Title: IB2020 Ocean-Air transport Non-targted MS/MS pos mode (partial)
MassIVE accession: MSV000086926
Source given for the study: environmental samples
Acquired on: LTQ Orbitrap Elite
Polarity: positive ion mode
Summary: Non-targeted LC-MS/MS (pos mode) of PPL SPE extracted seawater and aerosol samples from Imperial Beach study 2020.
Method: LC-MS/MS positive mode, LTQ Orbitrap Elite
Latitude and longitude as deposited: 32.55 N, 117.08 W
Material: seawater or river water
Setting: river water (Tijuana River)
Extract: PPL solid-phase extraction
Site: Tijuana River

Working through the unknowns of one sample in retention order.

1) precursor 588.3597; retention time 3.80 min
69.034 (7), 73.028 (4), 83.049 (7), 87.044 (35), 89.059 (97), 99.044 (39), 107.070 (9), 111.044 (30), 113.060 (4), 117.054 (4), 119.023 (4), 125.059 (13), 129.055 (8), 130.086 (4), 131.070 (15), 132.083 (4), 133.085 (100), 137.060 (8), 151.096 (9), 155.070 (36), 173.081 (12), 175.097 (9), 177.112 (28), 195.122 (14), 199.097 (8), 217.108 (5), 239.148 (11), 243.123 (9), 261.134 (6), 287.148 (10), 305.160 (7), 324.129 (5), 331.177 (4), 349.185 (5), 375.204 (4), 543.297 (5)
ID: C26H54NO13+; most likely C26H50O13 as [M+NH4]+. No structure assigned. (p = 0.85).
Peaks: 69.034 C4H5O+; 83.049 C5H7O+; 87.044 C4H7O2+; 89.059 C4H9O2+; 99.044 C5H7O2+; 107.070 C4H11O3+; 111.044 C6H7O2+; 113.060 C6H9O2+; 125.059 C7H9O2+; 129.055 C6H9O3+; 131.070 C6H11O3+; 133.085 C6H13O3+; 137.060 C8H9O2+; 151.096 C6H15O4+; 155.070 C8H11O3+; 173.081 C8H13O4+; 177.112 C8H17O4+; 195.122 C8H19O5+; 239.148 C10H23O6+; 287.148 C14H23O6+

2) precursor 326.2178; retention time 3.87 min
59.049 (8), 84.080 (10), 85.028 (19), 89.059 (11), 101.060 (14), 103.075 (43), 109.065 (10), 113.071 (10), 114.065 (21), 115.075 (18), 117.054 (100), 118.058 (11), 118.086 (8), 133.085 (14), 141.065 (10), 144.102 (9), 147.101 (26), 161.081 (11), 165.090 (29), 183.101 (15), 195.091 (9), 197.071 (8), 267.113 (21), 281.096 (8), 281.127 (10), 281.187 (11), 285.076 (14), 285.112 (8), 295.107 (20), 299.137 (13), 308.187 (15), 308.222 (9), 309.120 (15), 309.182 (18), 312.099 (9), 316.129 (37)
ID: C14H32NO7+; most likely C14H28O7 as [M+NH4]+. No structure assigned. A better scan would help confirm this. (p = 0.89).
Possible structures for C14H28O7 [M+NH4]+ (probability): CCOC(=O)CCOCCOCCOCCOCCOC (0.10); something else (0.90)
Peaks: 59.049 C3H7O+; 85.028 C4H5O2+; 89.059 C4H9O2+; 101.060 C5H9O2+; 103.075 C5H11O2+; 109.065 C7H9O+; 115.075 C6H11O2+; 117.054 C5H9O3+; 133.085 C6H13O3+; 147.101 C7H15O3+; 161.081 C7H13O4+; 165.090 C10H13O2+

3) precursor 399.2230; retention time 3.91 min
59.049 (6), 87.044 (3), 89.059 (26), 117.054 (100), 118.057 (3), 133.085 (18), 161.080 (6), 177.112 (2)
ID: Tentatively COC(=O)COCCOCCOCCOCCOCCOCCOCCO (C17H34O10, [M+H]+). Likely class: Carboxylic acids and derivatives. (p = 0.60).
Possible structures for C17H34O10 [M+H]+ (probability): COC(=O)COCCOCCOCCOCCOCCOCCOCCO (0.60); O=C(O)CCOCCOCCOCCOCCOCCOCCOCCO (0.05); something else (0.35)
Peaks: 59.049 C3H7O+; 89.059 C4H9O2+; 117.054 C5H9O3+; 133.085 C6H13O3+; 161.080 C7H13O4+

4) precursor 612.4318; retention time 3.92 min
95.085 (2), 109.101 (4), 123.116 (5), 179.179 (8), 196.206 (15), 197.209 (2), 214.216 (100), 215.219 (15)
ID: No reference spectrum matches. Tentative formulas, best first: C30H62NO11+ (80% of fragment height). Small ions: 123.116 C9H15+.

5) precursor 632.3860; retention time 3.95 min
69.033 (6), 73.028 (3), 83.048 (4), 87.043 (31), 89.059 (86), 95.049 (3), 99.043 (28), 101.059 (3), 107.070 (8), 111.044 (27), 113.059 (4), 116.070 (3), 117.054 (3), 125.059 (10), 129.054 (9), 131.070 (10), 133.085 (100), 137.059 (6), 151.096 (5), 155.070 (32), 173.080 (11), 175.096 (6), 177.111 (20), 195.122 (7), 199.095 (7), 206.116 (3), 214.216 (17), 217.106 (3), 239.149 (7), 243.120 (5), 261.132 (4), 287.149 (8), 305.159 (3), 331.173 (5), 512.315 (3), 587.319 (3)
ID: Best ion formula, uncertain: C28H58NO14+. (p = 0.59).
Peaks: 69.033 C4H5O+; 83.048 C5H7O+; 87.043 C4H7O2+; 89.059 C4H9O2+; 99.043 C5H7O2+; 107.070 C4H11O3+; 111.044 C6H7O2+; 125.059 C7H9O2+; 129.054 C6H9O3+; 131.070 C6H11O3+; 133.085 C6H13O3+; 137.059 C8H9O2+; 151.096 C6H15O4+; 155.070 C8H11O3+; 173.080 C8H13O4+; 175.096 C8H15O4+; 177.111 C8H17O4+; 195.122 C8H19O5+; 199.095 C10H15O4+; 214.216 C13H28NO+; 239.149 C10H23O6+; 261.132 C12H21O6+; 287.149 C14H23O6+

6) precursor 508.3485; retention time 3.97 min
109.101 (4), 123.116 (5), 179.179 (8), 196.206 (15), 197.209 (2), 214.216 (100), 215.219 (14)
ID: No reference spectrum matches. Tentative formulas, best first: C25H50NO9+ (79% of fragment height). The first would be C25H46O9 as [M+NH4]+. Under C25H50NO9+: fragments: 214.216 C13H28NO+, 196.206 C13H26N+, 179.179 C13H23+, 123.116 C9H15+.

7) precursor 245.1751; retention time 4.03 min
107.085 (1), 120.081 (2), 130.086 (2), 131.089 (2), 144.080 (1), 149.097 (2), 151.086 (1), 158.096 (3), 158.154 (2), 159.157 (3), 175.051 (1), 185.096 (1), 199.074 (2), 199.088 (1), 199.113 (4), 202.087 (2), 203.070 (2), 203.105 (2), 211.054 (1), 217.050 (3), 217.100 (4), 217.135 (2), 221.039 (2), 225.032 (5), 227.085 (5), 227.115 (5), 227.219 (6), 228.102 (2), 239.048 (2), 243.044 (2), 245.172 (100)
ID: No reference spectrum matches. No formula scored well. Small ions: 158.096 C11H12N+.

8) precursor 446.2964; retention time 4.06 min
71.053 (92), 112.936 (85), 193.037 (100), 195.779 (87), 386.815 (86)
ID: The ion is C19H44NO10+. A better scan would help confirm this.

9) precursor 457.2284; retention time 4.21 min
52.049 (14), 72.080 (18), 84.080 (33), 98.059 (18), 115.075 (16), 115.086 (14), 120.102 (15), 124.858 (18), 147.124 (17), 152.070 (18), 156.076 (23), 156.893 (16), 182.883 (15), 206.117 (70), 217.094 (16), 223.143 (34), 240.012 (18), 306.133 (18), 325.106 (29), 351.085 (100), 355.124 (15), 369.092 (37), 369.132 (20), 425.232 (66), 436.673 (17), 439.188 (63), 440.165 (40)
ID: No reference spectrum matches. No formula scored well. Small ions: 156.076 C6H10N3O2+, 152.070 C8H10NO2+, 115.086 C5H11N2O+, 115.075 C6H11O2+, 84.080 C5H10N+, 72.080 C4H10N+. Often a marker: 84.080 (lysine or pipecolate immonium); isomers are possible.

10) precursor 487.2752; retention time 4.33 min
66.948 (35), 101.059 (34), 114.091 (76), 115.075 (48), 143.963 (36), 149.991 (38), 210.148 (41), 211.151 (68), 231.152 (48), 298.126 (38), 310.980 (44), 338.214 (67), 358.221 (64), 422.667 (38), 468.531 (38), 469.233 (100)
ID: The ion is C21H43O12+. A better scan would help confirm this.

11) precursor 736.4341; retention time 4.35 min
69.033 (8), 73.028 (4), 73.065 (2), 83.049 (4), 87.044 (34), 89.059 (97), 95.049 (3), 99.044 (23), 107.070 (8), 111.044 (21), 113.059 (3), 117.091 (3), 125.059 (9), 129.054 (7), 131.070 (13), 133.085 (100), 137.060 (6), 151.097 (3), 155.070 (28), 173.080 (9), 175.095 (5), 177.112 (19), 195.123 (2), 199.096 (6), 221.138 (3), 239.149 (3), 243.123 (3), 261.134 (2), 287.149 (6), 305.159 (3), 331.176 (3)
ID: C32H66NO17+; most likely C32H62O17 as [M+NH4]+. No structure assigned. (p = 0.88).
Possible structures for C32H62O17 [M+NH4]+ (probability): OCCOCCOCCOCCOCCOCCOCCOC1COC2C(OCCOCCOCCOCCOCCOCCO)COC12 (in silico) (0.12); something else (0.88)
Peaks: 69.033 C4H5O+; 73.028 C3H5O2+; 83.049 C5H7O+; 87.044 C4H7O2+; 89.059 C4H9O2+; 99.044 C5H7O2+; 107.070 C4H11O3+; 111.044 C6H7O2+; 125.059 C7H9O2+; 129.054 C6H9O3+; 131.070 C6H11O3+; 133.085 C6H13O3+; 137.060 C8H9O2+; 155.070 C8H11O3+; 173.080 C8H13O4+; 175.095 C8H15O4+; 177.112 C8H17O4+; 199.096 C10H15O4+; 287.149 C14H23O6+

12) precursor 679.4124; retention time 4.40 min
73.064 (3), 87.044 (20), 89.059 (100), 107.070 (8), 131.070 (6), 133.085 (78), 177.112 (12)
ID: [M+H]+ of C30H62O16, probably HO-PEG15-OH, OCCOCCOCCOCCOCCOCCOCCOCCOCCOCCOCCOCCOCCOCCOCCO. Likely class: Organooxygen compounds. (p = 0.86).
Possible structures for C30H62O16 [M+H]+ (probability): HO-PEG15-OH, OCCOCCOCCOCCOCCOCCOCCOCCOCCOCCOCCOCCOCCOCCOCCO (0.86); something else (0.14)
Peaks: 87.044 C4H7O2+; 89.059 C4H9O2+ (piece *CCOCCO); 107.070 C4H11O3+ (piece *OCCOCCO); 131.070 C6H11O3+; 133.085 C6H13O3+ (piece *CCOCCOCCO); 177.112 C8H17O4+ (piece *CCOCCOCCOCCO)

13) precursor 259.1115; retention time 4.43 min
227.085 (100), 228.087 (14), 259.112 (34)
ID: Tentatively COC(=O)CCCCC1SCC2NC(=O)NC21 (C11H18N2O3S, [M+H]+). Likely class: Biotin and derivatives. (p = 0.64).
Possible structures for C11H18N2O3S [M+H]+ (probability): COC(=O)CCCCC1SCC2NC(=O)NC21 (0.64); something else (0.36)
Peaks: 227.085 C10H15N2O2S+; 259.112 C11H19N2O3S+ precursor

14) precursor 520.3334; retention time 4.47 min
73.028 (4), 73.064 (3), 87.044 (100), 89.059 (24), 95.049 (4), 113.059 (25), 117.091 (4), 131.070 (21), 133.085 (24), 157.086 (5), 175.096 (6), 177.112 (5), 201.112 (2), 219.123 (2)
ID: [M+NH4]+ of C22H46O12, probably undecaethylene glycol, OCCOCCOCCOCCOCCOCCOCCOCCOCCOCCOCCO. Likely class: Organooxygen compounds. (p = 0.71).
Possible structures for C22H46O12 [M+NH4]+ (probability): undecaethylene glycol, OCCOCCOCCOCCOCCOCCOCCOCCOCCOCCOCCO (0.71); something else (0.29)
Peaks: 87.044 C4H7O2+; 89.059 C4H9O2+ (piece *CCOCCO); 113.059 C6H9O2+; 117.091 C6H13O2+; 131.070 C6H11O3+; 133.085 C6H13O3+ (piece *CCOCCOCCO); 157.086 C8H13O3+; 175.096 C8H15O4+; 177.112 C8H17O4+ (piece *CCOCCOCCOCCO)

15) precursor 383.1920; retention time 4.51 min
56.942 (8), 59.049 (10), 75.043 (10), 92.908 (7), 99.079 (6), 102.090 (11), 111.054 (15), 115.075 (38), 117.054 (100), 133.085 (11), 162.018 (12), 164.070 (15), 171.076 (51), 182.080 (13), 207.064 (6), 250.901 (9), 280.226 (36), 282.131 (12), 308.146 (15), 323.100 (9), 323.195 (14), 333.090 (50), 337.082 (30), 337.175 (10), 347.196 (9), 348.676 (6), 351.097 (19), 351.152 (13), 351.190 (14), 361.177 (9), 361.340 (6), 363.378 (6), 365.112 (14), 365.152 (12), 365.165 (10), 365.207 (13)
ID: Best ion formula, uncertain: C16H31O10+.
